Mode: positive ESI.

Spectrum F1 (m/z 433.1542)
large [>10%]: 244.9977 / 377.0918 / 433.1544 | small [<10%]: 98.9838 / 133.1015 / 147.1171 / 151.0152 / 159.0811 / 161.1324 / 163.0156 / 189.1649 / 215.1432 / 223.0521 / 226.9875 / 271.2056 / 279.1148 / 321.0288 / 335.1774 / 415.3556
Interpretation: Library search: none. Tentative formulas, best first: C24H27NaO4P+ 0.31. Precursor loses C4H8 to 377.0918. Low-mass fragments fit 147.1171 C11H15+. Observed at 464 s.

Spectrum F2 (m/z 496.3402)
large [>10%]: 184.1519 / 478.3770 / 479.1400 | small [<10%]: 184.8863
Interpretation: Ion formula probably C24H51NO7P+. Much of the strong signal is not assigned to this ion. Observed at 434 s.

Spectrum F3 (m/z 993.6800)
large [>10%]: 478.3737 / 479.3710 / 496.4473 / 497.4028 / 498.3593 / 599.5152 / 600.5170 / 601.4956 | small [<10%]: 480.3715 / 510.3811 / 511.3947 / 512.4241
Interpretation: Ion formula probably C48H101N2O14P2+. The selected precursor is its M+2 isotope peak. Estimated probability 0.84. Observed at 456 s.

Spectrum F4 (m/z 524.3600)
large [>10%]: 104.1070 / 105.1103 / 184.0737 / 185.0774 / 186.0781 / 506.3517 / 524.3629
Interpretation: Ion formula probably C26H53NO7P+. The selected precursor is its M+2 isotope peak. Estimated probability 0.75. Observed at 468 s.

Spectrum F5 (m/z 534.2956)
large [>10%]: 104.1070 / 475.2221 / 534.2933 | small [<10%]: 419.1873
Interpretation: A weak lead: LPC 16:0, C24H50NO7P, [M+K]+. Estimated probability 0.51. Observed at 461 s.
Peak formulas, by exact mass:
104.1070 C5H14NO+
475.2221 C21H41KO7P+
534.2933 C24H50KNO7P+ (precursor)

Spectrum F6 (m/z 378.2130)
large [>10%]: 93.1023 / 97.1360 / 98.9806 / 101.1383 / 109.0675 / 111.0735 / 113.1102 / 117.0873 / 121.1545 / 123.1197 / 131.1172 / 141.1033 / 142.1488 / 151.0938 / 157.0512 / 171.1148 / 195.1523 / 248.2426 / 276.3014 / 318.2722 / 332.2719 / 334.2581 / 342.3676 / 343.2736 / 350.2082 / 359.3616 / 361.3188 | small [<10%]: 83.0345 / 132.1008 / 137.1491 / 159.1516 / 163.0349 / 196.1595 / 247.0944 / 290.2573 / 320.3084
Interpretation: Ion formula probably C17H32NO8+. A better scan would help confirm this. Observed at 427 s.

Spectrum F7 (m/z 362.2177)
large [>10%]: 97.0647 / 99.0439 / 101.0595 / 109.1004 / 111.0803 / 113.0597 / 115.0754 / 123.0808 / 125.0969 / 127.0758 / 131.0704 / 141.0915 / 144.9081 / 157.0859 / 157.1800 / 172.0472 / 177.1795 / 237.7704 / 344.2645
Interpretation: Ion C17H32NO7+, likely [M+NH4]+ of C17H28O7; structure open. Estimated probability 0.78. Observed at 432 s.
Peak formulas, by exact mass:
97.0647 C6H9O+
99.0439 C5H7O2+
101.0595 C5H9O2+
109.1004 C8H13+
111.0803 C7H11O+
113.0597 C6H9O2+
115.0754 C6H11O2+
123.0808 C8H11O+
125.0969 C8H13O+
127.0758 C7H11O2+
131.0704 C6H11O3+
141.0915 C8H13O2+
157.0859 C8H13O3+

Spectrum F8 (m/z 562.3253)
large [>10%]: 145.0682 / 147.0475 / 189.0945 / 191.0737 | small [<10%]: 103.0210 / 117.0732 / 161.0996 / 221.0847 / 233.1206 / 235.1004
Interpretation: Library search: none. Tentative formulas, best first: C24H52NO11S+ 0.11. Observed at 427 s.

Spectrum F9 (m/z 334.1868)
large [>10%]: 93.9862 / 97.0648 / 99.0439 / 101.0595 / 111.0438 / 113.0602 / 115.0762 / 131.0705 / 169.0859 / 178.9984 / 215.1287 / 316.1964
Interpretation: Ion formula probably C15H28NO7+. A better scan would help confirm this. Estimated probability 0.62. Observed at 452 s.
Peak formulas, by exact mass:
97.0648 C6H9O+
99.0439 C5H7O2+
101.0595 C5H9O2+
111.0438 C6H7O2+
113.0602 C6H9O2+
115.0762 C6H11O2+
131.0705 C6H11O3+
169.0859 C9H13O3+
215.1287 C11H19O4+

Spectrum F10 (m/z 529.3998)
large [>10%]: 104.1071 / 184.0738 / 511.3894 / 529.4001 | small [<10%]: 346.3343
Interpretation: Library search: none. Tentative formulas, best first: C32H53N2O4+ 0.82; C25H58N2O7P+ 0.15. If right, neutral C32H52N2O4, [M+H]+. Assuming C32H53N2O4+: main product ions: 511.3894 C32H51N2O3+, 104.1071 C5H14NO+. Precursor loses H2O to 511.3894. Observed at 475 s.

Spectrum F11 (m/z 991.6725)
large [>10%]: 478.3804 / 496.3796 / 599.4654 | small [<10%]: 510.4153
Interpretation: Ion formula C48H101N2O14P2+; adduct and structure open. A better scan would help confirm this. Estimated probability 0.96. Observed at 454 s.
Peak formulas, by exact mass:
496.3796 C32H50NO3+
510.4153 C30H56NO5+

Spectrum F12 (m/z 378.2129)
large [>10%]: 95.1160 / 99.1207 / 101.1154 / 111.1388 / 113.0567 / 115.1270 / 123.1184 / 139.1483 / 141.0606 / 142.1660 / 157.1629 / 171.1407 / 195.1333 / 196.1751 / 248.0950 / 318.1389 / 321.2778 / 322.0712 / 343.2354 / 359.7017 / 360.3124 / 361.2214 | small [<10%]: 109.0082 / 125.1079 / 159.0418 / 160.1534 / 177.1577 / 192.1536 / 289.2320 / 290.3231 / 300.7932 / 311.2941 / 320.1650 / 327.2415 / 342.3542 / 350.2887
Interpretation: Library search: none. No formula scored well. Low-mass fragments fit 139.1483 C10H19+, 125.1079 C7H13N2+. Observed at 447 s.

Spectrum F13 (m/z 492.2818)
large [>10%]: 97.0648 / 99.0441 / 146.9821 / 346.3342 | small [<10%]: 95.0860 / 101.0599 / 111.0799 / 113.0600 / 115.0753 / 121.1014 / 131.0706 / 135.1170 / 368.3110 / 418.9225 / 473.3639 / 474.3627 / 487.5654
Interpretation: Ion formula C23H42NO10+; adduct and structure open. A better scan would help confirm this. Observed at 448 s.

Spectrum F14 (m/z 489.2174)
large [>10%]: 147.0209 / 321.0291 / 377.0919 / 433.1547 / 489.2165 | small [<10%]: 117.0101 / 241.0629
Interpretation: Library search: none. Tentative formulas, best first: C23H39O7P2+ 0.14. Precursor loses C4H8 to 433.1547. Observed at 450 s.

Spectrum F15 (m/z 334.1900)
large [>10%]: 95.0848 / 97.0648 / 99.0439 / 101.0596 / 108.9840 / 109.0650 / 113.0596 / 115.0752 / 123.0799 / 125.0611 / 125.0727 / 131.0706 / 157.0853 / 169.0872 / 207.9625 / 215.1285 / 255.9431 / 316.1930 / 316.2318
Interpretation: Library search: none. No formula scored well. Low-mass fragments fit 131.0706 C6H11O3+, 115.0752 C6H11O2+, 113.0596 C6H9O2+, 109.0650 C7H9O+, 101.0596 C5H9O2+, 99.0439 C5H7O2+, 97.0648 C6H9O+. Observed at 440 s.

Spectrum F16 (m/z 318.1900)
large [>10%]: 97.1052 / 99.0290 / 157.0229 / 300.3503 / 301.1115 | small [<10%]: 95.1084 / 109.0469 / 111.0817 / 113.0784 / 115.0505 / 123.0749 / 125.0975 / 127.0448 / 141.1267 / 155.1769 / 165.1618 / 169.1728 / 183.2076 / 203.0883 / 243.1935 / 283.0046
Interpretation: Ion formula C15H28NO6+; adduct and structure open. A better scan would help confirm this. Much of the strong signal is not assigned to this ion. Observed at 435 s.

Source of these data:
Organism or sample type: Homo sapiens
Acquired on: LTQ Velos ETD
Study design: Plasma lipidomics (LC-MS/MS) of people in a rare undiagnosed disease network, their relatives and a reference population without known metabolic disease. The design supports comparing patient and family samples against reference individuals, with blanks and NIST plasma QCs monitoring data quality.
Method: LC-MS/MS lipidomics positive mode
Material: blood plasma
Clinical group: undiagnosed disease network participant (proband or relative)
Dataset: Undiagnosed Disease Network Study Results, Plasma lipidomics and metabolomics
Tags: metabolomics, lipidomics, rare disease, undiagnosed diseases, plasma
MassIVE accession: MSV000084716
